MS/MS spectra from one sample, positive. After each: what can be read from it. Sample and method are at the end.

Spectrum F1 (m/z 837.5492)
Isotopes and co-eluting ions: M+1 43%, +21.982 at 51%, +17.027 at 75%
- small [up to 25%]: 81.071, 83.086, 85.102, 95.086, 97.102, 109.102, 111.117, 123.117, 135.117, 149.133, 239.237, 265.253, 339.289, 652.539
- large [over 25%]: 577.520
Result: The ion is C43H82O13P+. Observed at 8.1 min. Energy setting: 25.

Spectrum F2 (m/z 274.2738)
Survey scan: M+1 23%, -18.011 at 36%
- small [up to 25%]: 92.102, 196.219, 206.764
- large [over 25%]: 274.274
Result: Best ion formula, uncertain: C16H36NO2+. Observed at 8.0 min. Energy setting: 25.

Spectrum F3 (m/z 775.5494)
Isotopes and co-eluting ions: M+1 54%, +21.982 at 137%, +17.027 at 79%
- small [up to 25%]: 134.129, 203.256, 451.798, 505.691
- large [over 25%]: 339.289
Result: Best ion formula, uncertain: C42H80O10P+. Observed at 7.8 min. Energy setting: 25.

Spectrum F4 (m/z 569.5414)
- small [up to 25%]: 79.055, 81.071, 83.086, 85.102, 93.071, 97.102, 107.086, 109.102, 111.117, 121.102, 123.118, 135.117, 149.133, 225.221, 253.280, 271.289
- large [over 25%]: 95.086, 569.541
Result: Small ions: 123.118 C9H15+, 121.102 C9H13+, 111.117 C8H15+, 109.102 C8H13+, 107.086 C8H11+, 97.102 C7H13+, 95.086 C7H11+, 93.071 C7H9+, 85.102 C6H13+, 83.086 C6H11+, 81.071 C6H9+, 79.055 C6H7+. No formula scored well. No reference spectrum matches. Observed at 7.9 min. Energy setting: 25.

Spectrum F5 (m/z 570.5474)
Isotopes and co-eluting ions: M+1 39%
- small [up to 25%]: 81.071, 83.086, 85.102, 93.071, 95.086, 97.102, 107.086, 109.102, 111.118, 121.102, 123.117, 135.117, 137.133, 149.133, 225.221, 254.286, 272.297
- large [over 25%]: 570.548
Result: Formula candidates: C35H72NO4+, score 0.59. Assuming C35H72NO4+: peaks explained: 272.297 C17H38NO+, 254.286 C17H36N+, 149.133 C11H17+, 137.133 C10H17+, 135.117 C10H15+, 123.117 C9H15+, 121.102 C9H13+, 111.118 C8H15+, 109.102 C8H13+, 107.086 C8H11+, 97.102 C7H13+, 95.086 C7H11+, 93.071 C7H9+, 85.102 C6H13+, 83.086 C6H11+, 81.071 C6H9+. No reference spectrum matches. Observed at 7.9 min. Energy setting: 25.

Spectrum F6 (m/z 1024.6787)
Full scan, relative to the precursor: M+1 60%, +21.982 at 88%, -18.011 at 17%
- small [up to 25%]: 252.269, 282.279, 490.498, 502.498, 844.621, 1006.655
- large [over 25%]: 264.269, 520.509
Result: The ion is C52H98NO18+. Observed at 7.8 min. Energy setting: 25.

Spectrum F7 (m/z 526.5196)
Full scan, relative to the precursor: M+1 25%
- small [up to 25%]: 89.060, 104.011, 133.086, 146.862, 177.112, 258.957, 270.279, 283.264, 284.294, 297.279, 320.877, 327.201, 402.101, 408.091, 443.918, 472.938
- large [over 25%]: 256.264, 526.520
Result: Best ion formula, uncertain: C33H68NO3+. Observed at 7.9 min. Energy setting: 25.

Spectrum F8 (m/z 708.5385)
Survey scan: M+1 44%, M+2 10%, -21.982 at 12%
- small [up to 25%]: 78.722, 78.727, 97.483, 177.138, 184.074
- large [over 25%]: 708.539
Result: The ion is C39H75NNaO8+. This ion alone may not settle the call. Observed at 7.9 min. Energy setting: 25.

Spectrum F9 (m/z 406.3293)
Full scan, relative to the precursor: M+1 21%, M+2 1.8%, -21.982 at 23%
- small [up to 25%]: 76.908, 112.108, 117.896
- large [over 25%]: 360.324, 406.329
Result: Best ion formula, uncertain: C23H45NNaO3+. This scan alone may not settle the call. Observed at 8.0 min. Energy setting: 25.

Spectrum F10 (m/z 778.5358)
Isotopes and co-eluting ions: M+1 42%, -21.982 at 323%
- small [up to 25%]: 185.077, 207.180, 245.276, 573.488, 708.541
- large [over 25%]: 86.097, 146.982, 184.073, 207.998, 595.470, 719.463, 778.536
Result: The ion is C42H78NNaO8P+. Class: Glycerophospholipids. Observed at 7.9 min. Energy setting: 25.
Assigned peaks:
86.097 C5H12N+
146.982 C2H5NaO4P+
207.998 C3H8NNaO6P+
573.488 C35H66NaO4+
778.536 C42H78NNaO8P+ precursor

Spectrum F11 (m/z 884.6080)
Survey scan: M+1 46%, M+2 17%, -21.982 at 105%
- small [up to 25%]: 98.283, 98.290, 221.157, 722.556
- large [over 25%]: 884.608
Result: Best ion formula, uncertain: C46H87NNaO13+. Observed at 8.1 min. Energy setting: 25.

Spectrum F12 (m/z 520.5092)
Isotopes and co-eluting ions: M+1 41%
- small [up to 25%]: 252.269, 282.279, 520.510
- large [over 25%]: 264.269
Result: The ion is C34H66NO2+. Observed at 8.1 min. Energy setting: 25.

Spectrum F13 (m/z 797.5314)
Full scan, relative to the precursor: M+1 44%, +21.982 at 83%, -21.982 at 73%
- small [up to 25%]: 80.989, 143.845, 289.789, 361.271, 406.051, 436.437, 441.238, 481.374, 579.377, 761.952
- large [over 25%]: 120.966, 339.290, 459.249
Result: Best ion formula, uncertain: C42H79NaO10P+. Observed at 7.8 min. Energy setting: 25.

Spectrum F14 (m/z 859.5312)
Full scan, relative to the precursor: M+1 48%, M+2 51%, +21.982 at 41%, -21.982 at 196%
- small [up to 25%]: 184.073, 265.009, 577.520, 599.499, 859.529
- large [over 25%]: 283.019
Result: Best ion formula, uncertain: C43H81NaO13P+. Observed at 8.1 min. Energy setting: 25.

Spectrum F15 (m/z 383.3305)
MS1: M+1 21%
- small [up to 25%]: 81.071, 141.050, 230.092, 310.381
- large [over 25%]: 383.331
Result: Best ion formula, uncertain: C27H43O+. This scan alone may not settle the call. Observed at 7.9 min. Energy setting: 25.

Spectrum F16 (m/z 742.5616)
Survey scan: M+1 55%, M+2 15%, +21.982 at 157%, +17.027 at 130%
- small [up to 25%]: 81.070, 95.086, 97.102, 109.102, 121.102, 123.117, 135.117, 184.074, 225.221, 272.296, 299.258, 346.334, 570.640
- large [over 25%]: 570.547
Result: Small ions: 123.117 C9H15+, 95.086 C7H11+, 81.070 C6H9+. No formula scored well. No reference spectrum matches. Observed at 7.8 min. Energy setting: 25.

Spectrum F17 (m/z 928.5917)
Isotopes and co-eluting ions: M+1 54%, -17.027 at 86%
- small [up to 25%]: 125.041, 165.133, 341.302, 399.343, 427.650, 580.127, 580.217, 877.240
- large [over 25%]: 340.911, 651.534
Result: Likely the lipid PI 40:6 (C49H83O13P, [M+NH4]+). Observed at 8.0 min. Energy setting: 25.

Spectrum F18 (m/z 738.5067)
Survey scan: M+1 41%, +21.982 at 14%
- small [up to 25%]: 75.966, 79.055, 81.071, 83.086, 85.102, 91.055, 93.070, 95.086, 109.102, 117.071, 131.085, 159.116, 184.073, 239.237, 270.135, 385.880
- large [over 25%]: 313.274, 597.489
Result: The ion is C41H73NO8P+. Observed at 7.9 min. Energy setting: 25.

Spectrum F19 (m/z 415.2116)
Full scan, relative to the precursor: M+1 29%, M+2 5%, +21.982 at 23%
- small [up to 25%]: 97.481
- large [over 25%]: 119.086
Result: Best ion formula, uncertain: C24H31O6+. Observed at 8.0 min. Energy setting: 25.
Assigned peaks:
119.086 C9H11+
Possible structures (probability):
Schizandrin, COc1cc2c(c(OC)c1OC)-c1c(cc(OC)c(OC)c1OC)CC(C)(O)C(C)C2 as [M+H-H2O]+ 0.30
Dimethyldibenzylidene sorbitol, Cc1ccc(C2OC3COC(c4ccc(C)c(C)c4)OC3C(C(O)CO)O2)cc1C as [M+H]+ 0.04
not listed 0.66

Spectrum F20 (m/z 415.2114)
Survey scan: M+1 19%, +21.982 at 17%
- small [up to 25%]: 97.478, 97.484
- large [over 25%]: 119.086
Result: Best ion formula, uncertain: C24H31O6+. Observed at 7.9 min. Energy setting: 25.
Assigned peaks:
119.086 C9H11+
Possible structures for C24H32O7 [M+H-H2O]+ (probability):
Schizandrin, COc1cc2c(c(OC)c1OC)-c1c(cc(OC)c(OC)c1OC)CC(C)(O)C(C)C2 0.30
not listed 0.70

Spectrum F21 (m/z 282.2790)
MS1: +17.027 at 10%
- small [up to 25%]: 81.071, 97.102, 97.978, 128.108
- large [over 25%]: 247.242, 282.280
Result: Likely formula C18H35NO ([M+H]+, ion C18H36NO+). Observed at 7.9 min. Energy setting: 25.
Assigned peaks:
81.071 C6H9+
97.102 C7H13+
128.108 C7H14NO+
282.280 C18H36NO+ precursor

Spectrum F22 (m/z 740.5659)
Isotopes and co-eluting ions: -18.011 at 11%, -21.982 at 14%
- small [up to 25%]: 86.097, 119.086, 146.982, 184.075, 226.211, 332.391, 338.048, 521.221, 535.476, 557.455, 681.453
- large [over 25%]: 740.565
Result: Small ions: 119.086 C9H11+, 86.097 C5H12N+. No formula scored well. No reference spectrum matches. Observed at 7.9 min. Energy setting: 25.

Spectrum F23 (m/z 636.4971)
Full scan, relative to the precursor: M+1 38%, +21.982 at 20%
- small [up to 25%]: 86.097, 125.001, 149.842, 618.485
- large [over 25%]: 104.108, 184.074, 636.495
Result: A weak lead: LPC 26:0, C34H70NO7P, [M+H]+. Observed at 8.0 min. Energy setting: 25.
Assigned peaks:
86.097 C5H12N+
104.108 C5H14NO+
125.001 C2H6O4P+
184.074 C5H15NO4P+
636.495 C34H71NO7P+ precursor

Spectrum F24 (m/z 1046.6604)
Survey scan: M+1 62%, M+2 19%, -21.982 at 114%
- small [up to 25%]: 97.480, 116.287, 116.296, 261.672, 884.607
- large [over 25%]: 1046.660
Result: The ion is C52H97NNaO18+. This ion alone may not settle the call. Observed at 7.8 min. Energy setting: 25.

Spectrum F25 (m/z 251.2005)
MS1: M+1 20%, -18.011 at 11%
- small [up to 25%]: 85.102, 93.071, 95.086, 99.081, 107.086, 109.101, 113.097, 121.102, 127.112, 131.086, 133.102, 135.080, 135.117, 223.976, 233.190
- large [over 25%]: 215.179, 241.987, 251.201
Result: The ion is C16H27O2+. Observed at 8.0 min. Energy setting: 25.
Assigned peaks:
85.102 C6H13+
93.071 C7H9+
95.086 C7H11+
99.081 C6H11O+
107.086 C8H11+
109.101 C8H13+
113.097 C7H13O+
121.102 C9H13+
127.112 C8H15O+
131.086 C10H11+
133.102 C10H13+
135.080 C9H11O+
135.117 C10H15+
233.190 C16H25O+
251.201 C16H27O2+ precursor

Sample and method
Sample origin: Homo sapiens
Instrument: Thermo Q Exactive Orbitrap
This injection: a blank or control run
This injection: strain: RCC4; medium: DMEM with 10% fetal bovine serum; material: renal cancer cells; extract: methanol-chloroform lipid extraction; method: positive ion mode; genotype: control shRNA (shNC)
Data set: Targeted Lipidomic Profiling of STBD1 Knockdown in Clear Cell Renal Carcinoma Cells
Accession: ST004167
